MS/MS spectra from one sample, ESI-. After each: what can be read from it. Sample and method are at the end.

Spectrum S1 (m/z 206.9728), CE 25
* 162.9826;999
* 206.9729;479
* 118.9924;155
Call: Reads as inorganic or metal-containing ion. A better scan would help confirm this. RT = 8.1 min

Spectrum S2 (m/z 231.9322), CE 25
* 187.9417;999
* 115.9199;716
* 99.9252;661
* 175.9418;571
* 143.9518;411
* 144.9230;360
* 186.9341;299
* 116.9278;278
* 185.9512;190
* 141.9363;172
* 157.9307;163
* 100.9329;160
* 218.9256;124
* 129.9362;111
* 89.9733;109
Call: Reads as inorganic or metal-containing ion. RT = 8.1 min

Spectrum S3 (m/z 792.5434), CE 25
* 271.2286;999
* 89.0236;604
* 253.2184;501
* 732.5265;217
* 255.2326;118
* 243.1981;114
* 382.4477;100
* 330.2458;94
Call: C41H79NO11P-; most likely C40H78NO9P as [M+HCOO]-. No structure assigned. RT = 8.1 min.
Peak formulas, by exact mass: m/z 243.1981 C14H27O3-; m/z 253.2184 C16H29O2-; m/z 271.2286 C16H31O3-; m/z 330.2458 C21H32NO2-

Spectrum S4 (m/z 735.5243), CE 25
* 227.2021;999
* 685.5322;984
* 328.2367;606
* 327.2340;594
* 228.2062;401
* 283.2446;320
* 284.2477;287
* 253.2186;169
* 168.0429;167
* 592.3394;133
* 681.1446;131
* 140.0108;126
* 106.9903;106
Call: C39H77ClN2O6P-; most likely C39H77N2O6P as [M+Cl]-. No structure assigned. A better scan would help confirm this. The spectrum may be mixed. RT = 8.1 min.
Peak formulas, by exact mass: m/z 227.2021 C14H27O2-; m/z 253.2186 C16H29O2-; m/z 283.2446 C21H31-

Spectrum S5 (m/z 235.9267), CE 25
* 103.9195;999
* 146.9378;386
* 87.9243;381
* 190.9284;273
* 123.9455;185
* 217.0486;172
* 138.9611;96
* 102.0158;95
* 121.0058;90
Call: Reads as inorganic or metal-containing ion. RT = 8.2 min

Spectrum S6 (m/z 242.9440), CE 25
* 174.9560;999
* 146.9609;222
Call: Reads as inorganic or metal-containing ion. RT = 8.1 min

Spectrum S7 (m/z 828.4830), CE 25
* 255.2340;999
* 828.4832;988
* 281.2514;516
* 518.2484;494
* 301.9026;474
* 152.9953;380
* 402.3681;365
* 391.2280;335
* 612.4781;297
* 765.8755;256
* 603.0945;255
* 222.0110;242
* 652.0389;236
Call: Tentative composition C44H72NNaO10P-. This ion alone may not settle the call. RT = 8.2 min

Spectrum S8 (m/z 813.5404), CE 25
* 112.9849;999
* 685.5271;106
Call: Ion formula C41H79N2NaO10P-; adduct and structure open. This ion alone may not settle the call. RT = 8.1 min

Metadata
Organism or sample type: Homo sapiens
Mass spectrometer: ABI Sciex 6600 TripleTOF
Study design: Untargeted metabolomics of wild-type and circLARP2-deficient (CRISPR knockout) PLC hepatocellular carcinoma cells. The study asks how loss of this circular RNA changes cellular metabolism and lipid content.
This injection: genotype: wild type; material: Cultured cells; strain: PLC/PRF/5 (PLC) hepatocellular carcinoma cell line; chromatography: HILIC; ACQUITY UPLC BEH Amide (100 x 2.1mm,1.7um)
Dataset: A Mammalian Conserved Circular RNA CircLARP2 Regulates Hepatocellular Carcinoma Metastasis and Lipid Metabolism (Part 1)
